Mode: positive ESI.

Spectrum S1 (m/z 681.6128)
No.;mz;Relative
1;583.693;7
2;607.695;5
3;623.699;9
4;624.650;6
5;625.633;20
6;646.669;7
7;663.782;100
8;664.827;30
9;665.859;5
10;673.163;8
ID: Likely inorganic or metal-containing ion. (p = 0.65). RT = 3821 s

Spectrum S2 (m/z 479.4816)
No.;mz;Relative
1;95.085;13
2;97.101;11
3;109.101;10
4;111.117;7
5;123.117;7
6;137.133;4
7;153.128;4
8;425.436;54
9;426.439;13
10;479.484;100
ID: Tentative composition C32H63O2+. (p = 0.58). RT = 3826 s.
Fragment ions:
- 95.085 C7H11+
- 97.101 C7H13+
- 109.101 C8H13+
- 111.117 C8H15+
- 123.117 C9H15+
- 137.133 C10H17+
- 153.128 C10H17O+
- 425.436 C28H57O2+ (loss of C4H6)
- 479.484 precursor

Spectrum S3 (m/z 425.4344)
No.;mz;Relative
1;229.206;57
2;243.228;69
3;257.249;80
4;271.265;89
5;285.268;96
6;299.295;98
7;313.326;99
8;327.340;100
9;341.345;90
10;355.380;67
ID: Tentative composition C28H57O2+. Some main peaks are unassigned, so the spectrum may be mixed. RT = 3828 s

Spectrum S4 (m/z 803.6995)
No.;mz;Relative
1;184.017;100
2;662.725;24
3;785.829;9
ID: Tentative composition C46H96N2O6P+. This scan alone may not settle the call. RT = 3830 s

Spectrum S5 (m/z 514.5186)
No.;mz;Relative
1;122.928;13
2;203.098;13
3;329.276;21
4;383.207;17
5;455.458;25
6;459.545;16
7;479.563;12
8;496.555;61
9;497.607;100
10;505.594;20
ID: Tentative composition C32H68NO3+. This scan alone may not settle the call. RT = 3832 s

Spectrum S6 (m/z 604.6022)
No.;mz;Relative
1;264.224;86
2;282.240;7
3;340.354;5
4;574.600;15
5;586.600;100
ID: Composition C40H78NO2+; not identified further. This scan alone may not settle the call. RT = 3833 s

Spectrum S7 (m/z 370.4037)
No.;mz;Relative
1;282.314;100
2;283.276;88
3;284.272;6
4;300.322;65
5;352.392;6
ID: Composition C24H52NO+; not identified further. This scan alone may not settle the call. RT = 3833 s

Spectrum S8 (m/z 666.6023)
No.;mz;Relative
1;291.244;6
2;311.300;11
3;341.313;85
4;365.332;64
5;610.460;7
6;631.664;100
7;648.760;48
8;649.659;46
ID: Tentative composition C41H80NO5+. Some main peaks are unassigned, so the spectrum may be mixed. RT = 3836 s

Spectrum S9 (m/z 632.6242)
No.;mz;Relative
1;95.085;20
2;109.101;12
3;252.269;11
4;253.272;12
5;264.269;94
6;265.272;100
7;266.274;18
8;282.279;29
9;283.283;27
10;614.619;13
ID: Low-mass fragments fit 109.101 C8H13+, 95.085 C7H11+. Formula: undetermined. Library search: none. RT = 3836 s

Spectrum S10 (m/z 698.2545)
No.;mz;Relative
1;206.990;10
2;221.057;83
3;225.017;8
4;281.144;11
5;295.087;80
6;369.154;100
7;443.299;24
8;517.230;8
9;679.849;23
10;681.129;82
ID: Likely siloxane background ion. This scan alone may not settle the call. (p = 0.93). RT = 3839 s

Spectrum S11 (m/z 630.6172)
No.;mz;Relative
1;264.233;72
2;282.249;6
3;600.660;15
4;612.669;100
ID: Composition C42H80NO2+; not identified further. This scan alone may not settle the call. Some main peaks are unassigned, so the spectrum may be mixed. RT = 3840 s

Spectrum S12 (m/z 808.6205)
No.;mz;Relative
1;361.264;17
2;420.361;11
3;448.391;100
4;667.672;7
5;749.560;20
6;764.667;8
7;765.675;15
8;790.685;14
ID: Composition C47H87NO7P+; not identified further. Likely class: Glycerophospholipids. This scan alone may not settle the call. (p = 0.97). RT = 3846 s.
Fragment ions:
- 448.391 C25H55NO3P+

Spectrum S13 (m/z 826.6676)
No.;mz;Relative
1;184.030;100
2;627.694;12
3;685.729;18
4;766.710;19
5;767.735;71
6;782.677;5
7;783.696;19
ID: Tentative composition C48H93NO7P+. Another ion of the same compound would help confirm this. RT = 3850 s

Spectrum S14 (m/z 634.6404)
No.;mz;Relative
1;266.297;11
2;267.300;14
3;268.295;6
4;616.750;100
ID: Tentative composition C42H82NO2+. What was isolated is the M+2 isotope of that ion. RT = 3852 s

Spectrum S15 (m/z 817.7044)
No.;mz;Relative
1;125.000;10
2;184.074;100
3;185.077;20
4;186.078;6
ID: Tentative composition C47H96N2O6P+. What was isolated is the M+2 isotope of that ion. (p = 0.51). RT = 3855 s

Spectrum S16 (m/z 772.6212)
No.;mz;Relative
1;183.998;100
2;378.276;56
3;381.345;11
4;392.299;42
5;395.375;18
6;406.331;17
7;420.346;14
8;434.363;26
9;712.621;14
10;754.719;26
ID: Tentative composition C44H87NO7P+. RT = 3860 s

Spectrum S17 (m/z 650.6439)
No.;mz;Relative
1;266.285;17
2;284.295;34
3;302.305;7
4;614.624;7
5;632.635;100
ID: Tentatively the lipid Cer 42:1;O2 (C42H83NO3, [M+H]+). (p = 0.67). RT = 3864 s.
Fragment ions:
- 266.285 C18H36N+
- 284.295 C18H38NO+
- 302.305 C18H40NO2+
- 614.624 C42H80NO+ (loss of 2 H2O)
- 632.635 C42H82NO2+ (loss of H2O)

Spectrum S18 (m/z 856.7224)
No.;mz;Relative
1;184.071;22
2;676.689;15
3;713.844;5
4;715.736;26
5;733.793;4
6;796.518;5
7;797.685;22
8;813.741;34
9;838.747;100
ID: Tentative composition C50H98NO9+. This scan alone may not settle the call. Some main peaks are unassigned, so the spectrum may be mixed. RT = 3871 s

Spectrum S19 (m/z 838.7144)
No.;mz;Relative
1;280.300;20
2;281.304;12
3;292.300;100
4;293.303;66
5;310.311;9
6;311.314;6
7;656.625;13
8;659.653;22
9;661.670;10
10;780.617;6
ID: Tentatively the lipid HexCer 44:2;O2 (C50H95NO8, [M+H]+). (p = 0.58). RT = 3871 s.
Fragment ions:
- 280.300 C19H38N+
- 292.300 C20H38N+
- 310.311 C20H40NO+
- 656.625 C48H80+•

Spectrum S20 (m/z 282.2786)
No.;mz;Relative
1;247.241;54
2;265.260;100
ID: Tentative composition C18H36NO+. Some main peaks are unassigned, so the spectrum may be mixed. RT = 3878 s

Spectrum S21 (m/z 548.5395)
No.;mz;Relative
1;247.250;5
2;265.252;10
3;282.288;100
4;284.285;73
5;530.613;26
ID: Composition C36H70NO2+; not identified further. This scan alone may not settle the call. Some main peaks are unassigned, so the spectrum may be mixed. RT = 3882 s

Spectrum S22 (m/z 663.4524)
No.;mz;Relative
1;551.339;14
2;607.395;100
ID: Composition C42H64O4P+; not identified further. This scan alone may not settle the call. RT = 3883 s

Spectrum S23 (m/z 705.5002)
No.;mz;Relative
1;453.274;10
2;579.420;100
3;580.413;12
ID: Tentative composition C45H70O4P+. This scan alone may not settle the call. Some main peaks are unassigned, so the spectrum may be mixed. RT = 3890 s

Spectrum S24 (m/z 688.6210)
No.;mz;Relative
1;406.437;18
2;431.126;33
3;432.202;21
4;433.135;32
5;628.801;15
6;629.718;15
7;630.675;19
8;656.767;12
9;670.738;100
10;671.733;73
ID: Likely inorganic or metal-containing ion. (p = 0.65). RT = 3891 s

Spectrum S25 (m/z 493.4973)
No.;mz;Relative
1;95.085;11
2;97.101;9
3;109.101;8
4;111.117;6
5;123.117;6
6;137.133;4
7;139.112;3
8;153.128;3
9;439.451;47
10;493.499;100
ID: Tentative composition C33H65O2+. This scan alone may not settle the call. (p = 0.72). RT = 3892 s.
Fragment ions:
- 95.085 C7H11+
- 97.101 C7H13+
- 109.101 C8H13+
- 111.117 C8H15+
- 123.117 C9H15+
- 137.133 C10H17+
- 139.112 C9H15O+
- 153.128 C10H17O+
- 439.451 C29H59O2+ (loss of C4H6)
- 493.499 precursor

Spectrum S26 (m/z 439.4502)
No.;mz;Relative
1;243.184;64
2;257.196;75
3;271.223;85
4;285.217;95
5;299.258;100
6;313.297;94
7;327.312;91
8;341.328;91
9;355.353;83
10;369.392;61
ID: Tentative composition C29H59O2+. This scan alone may not settle the call. Some main peaks are unassigned, so the spectrum may be mixed. RT = 3893 s

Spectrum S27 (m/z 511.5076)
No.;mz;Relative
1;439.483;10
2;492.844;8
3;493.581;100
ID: Composition C33H67O3+; not identified further. This scan alone may not settle the call. Some main peaks are unassigned, so the spectrum may be mixed. RT = 3894 s

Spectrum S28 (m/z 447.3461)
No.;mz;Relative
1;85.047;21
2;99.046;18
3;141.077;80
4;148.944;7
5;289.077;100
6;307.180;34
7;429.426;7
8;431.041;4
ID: Tentative composition C28H47O4+. This scan alone may not settle the call. Some main peaks are unassigned, so the spectrum may be mixed. RT = 3895 s

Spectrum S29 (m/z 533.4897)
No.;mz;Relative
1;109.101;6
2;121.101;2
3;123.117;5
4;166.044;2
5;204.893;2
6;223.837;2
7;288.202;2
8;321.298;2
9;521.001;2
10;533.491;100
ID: Composition C33H66NaO3+; not identified further. Another ion of the same compound would help confirm this. RT = 3895 s

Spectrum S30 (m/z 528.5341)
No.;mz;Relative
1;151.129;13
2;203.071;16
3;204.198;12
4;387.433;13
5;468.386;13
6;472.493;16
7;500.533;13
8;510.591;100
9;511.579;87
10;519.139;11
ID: Tentative composition C33H70NO3+. This scan alone may not settle the call. Some main peaks are unassigned, so the spectrum may be mixed. RT = 3898 s

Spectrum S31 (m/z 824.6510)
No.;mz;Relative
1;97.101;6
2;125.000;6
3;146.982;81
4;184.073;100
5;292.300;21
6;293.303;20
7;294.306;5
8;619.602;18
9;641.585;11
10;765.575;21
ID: Tentative composition C46H92NNaO7P+. Likely class: Glycerophospholipids. (p = 0.74). RT = 3902 s.
Fragment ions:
- 97.101 C7H13+
- 146.982 C2H5NaO4P+
- 292.300 C20H38N+
- 765.575 C43H83NaO7P+ (loss of C3H9N)

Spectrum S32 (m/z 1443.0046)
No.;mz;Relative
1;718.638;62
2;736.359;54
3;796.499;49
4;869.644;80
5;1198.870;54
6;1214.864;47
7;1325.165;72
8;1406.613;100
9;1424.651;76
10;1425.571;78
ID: Tentative composition C79H146NO17P2+. Some main peaks are unassigned, so the spectrum may be mixed. RT = 3907 s

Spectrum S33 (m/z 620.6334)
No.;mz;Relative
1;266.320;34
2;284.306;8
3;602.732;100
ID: Composition C41H82NO2+; not identified further. This scan alone may not settle the call. Some main peaks are unassigned, so the spectrum may be mixed. RT = 3908 s

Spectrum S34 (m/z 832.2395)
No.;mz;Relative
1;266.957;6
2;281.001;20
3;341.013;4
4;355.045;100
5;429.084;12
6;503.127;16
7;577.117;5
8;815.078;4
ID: Likely siloxane background ion. This scan alone may not settle the call. (p = 0.93). RT = 3912 s

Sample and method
Source: Homo sapiens
Acquired on: LTQ Orbitrap Velos
Preparation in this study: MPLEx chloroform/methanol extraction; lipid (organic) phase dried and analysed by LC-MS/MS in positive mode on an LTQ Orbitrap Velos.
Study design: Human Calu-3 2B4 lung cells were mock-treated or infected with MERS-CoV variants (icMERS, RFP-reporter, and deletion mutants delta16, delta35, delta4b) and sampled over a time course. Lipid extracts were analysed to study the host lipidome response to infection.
Treatment: MERS-CoV delta16 mutant infection
Method: lipidomics, positive mode
Time: 18 hours
Material: Calu-3 2B4 cells
Title: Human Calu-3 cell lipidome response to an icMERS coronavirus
